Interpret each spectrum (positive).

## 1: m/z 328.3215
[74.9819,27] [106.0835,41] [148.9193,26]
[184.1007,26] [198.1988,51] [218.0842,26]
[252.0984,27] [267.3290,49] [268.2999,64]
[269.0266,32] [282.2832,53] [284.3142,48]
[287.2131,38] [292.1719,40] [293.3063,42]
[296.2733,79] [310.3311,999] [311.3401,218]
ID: Ion formula probably C20H42NO2+. Some main peaks are unassigned, so the spectrum may be mixed. Observed at 7.6 min.

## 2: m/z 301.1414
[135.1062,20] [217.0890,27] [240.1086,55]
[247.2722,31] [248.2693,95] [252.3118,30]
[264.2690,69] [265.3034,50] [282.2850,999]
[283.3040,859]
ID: Composition C16H22NaO4+; not identified further. Another ion of the same compound would help confirm this. Some main peaks are unassigned, so the spectrum may be mixed. Observed at 7.8 min.

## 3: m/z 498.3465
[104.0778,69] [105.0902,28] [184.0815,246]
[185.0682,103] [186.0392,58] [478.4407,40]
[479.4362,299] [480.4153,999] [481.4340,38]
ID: Composition C24H51NO7P+; not identified further. The selected precursor is its M+2 isotope peak. Observed at 7.8 min.

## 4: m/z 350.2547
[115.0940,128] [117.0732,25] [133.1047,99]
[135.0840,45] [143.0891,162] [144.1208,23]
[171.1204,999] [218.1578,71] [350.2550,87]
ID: Formula candidates: C18H40NOS2+ 0.19. Observed at 7.8 min.

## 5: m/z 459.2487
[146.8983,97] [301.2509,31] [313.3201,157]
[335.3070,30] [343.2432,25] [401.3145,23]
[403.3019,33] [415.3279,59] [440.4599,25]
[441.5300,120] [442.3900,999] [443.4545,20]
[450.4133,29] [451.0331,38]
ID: Ion formula probably C21H41NaO7P+. This scan alone may not settle the call. Some main peaks are unassigned, so the spectrum may be mixed. Observed at 7.8 min.

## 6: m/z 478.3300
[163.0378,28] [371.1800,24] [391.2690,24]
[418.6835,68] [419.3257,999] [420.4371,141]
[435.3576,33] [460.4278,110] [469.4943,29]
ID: Ion formula probably C24H49NO6P+. Observed at 7.9 min.

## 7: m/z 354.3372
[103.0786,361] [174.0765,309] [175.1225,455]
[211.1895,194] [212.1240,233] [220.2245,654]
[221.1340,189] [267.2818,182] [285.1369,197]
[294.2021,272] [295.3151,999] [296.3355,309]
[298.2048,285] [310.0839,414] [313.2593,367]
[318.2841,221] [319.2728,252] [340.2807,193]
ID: Ion formula probably C22H44NO2+. This scan alone may not settle the call. Observed at 7.9 min.

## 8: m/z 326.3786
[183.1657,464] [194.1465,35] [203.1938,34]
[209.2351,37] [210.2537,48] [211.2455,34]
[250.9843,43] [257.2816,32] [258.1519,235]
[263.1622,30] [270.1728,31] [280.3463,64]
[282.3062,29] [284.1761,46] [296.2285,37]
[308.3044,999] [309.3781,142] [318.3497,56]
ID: Ion formula probably C22H48N+. Some main peaks are unassigned, so the spectrum may be mixed. Observed at 8.0 min.

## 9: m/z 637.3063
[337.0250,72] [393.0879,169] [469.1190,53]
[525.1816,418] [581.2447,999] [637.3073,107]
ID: Neutral losses: C4H8 to 581.2447. Ion formula probably C33H51O8P2+. Another ion of the same compound would help confirm this. Observed at 8.1 min.

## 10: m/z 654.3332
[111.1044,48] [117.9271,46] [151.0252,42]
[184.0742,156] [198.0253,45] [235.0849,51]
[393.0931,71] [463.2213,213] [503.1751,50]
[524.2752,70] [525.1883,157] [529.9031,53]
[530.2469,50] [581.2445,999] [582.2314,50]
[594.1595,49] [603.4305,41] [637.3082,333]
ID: Neutral losses: NH3 to 637.3082. Ion formula probably C33H54NO8P2+. Observed at 8.2 min.
Candidates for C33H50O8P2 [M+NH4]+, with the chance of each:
CC(C)(C)c1ccc(OP2(=O)OCC3(CO2)COP(=O)(Oc2ccc(C(C)(C)C)cc2C(C)(C)C)OC3)c(C(C)(C)C)c1 33%
not listed 67%

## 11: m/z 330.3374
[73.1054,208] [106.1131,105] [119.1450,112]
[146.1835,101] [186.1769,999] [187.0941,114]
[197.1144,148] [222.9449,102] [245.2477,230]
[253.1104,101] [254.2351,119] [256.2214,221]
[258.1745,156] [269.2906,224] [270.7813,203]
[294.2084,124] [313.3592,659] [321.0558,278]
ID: Ion formula probably C20H44NO2+. Observed at 8.3 min.

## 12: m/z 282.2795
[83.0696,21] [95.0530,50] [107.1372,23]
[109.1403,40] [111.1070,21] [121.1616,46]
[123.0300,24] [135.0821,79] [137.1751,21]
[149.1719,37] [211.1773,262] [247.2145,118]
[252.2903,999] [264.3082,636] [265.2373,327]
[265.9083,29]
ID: Ion formula probably C18H36NO+. Some main peaks are unassigned, so the spectrum may be mixed. Observed at 8.4 min.

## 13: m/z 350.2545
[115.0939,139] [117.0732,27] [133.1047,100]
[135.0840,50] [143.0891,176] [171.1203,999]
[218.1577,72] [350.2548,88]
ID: Formula candidates: C18H40NOS2+ 0.19. Observed at 8.6 min.

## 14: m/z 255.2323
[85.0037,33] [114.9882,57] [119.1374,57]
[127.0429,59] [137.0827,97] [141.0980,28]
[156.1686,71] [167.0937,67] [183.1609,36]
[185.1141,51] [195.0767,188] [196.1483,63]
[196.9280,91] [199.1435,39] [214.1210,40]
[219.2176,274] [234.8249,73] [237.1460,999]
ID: Ion formula probably C16H31O2+. This scan alone may not settle the call. Some main peaks are unassigned, so the spectrum may be mixed. Observed at 8.8 min.

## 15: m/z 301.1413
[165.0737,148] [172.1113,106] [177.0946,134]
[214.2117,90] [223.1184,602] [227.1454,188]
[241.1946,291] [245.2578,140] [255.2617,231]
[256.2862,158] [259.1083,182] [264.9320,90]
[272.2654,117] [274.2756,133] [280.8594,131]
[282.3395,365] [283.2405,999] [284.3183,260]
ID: Ion formula probably C16H22NaO4+. This scan alone may not settle the call. Some main peaks are unassigned, so the spectrum may be mixed. Observed at 8.8 min.

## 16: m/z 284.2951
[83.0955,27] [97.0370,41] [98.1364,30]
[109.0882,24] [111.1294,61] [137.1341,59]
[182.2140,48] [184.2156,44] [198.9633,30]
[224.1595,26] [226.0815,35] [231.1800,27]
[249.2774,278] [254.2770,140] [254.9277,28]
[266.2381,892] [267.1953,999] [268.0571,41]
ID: Ion formula probably C18H38NO+. Some main peaks are unassigned, so the spectrum may be mixed. Observed at 8.9 min.

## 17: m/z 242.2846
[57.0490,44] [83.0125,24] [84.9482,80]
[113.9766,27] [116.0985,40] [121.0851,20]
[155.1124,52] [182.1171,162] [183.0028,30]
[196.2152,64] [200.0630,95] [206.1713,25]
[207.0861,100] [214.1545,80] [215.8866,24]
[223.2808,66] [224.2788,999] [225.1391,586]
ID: Ion formula probably C16H36N+. Some main peaks are unassigned, so the spectrum may be mixed. Observed at 9.0 min.

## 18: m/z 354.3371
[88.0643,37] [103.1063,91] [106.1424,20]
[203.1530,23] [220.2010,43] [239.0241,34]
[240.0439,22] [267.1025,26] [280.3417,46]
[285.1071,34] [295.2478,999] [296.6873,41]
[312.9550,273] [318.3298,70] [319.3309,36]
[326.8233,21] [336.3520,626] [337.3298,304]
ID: Ion formula probably C22H44NO2+. This scan alone may not settle the call. Observed at 9.1 min.

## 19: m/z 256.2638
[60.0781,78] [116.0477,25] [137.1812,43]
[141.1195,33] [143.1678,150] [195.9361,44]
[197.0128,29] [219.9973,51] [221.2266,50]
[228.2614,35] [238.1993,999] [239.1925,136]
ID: Composition C16H34NO+; not identified further. This scan alone may not settle the call. Some main peaks are unassigned, so the spectrum may be mixed. Observed at 9.1 min.

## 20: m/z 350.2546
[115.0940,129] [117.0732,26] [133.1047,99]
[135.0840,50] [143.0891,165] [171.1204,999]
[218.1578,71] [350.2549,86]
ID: Formula candidates: C18H40NOS2+ 0.19. Observed at 9.2 min.

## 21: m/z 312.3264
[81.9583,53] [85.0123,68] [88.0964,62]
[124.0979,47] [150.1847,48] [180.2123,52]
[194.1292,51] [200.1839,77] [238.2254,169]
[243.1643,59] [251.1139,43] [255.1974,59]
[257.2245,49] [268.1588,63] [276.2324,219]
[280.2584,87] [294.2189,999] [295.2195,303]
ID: Ion formula probably C20H42NO+. This scan alone may not settle the call. Observed at 9.3 min.

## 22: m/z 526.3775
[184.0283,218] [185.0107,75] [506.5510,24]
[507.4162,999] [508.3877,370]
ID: Composition C26H55NO7P+; not identified further. The selected precursor is its M+2 isotope peak. Observed at 9.4 min.

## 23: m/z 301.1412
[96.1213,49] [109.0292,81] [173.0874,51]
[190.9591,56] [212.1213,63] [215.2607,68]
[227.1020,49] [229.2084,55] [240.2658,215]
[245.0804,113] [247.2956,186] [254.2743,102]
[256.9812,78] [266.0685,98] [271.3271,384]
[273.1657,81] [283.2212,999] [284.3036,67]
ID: Ion formula probably C16H22NaO4+. Some main peaks are unassigned, so the spectrum may be mixed. Observed at 9.4 min.

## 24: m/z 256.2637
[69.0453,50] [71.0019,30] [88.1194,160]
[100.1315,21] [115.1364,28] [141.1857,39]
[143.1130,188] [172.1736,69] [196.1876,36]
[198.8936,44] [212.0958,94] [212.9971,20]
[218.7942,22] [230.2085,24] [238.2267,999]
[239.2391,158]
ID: Ion formula probably C16H34NO+. This scan alone may not settle the call. Observed at 9.6 min.

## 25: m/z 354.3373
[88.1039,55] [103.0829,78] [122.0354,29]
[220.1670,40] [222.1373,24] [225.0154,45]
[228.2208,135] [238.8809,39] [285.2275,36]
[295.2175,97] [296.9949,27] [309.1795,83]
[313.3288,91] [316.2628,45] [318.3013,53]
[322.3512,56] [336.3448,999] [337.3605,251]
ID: Ion formula probably C22H44NO2+. Some main peaks are unassigned, so the spectrum may be mixed. Observed at 9.9 min.

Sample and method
Organism: Homo sapiens
Instrument: LTQ Orbitrap Velos
Study design: Lipidomics of human cell lines to see how Zika virus infection changes host lipids, especially sphingolipids. Huh7 cells were mock or Zika infected for 24 and 48 h, HEK293T cells expressed ZIKV NS4B versus empty vector, and Huh7 cells were treated with sphingolipid synthesis inhibitors versus vehicle.
Sample: material: cultured cells (lipid extract); strain: Huh7 cell line; treatment: vehicle (DMSO); method: positive ion mode lipidomics, LC-MS/MS; time: 72 h
Data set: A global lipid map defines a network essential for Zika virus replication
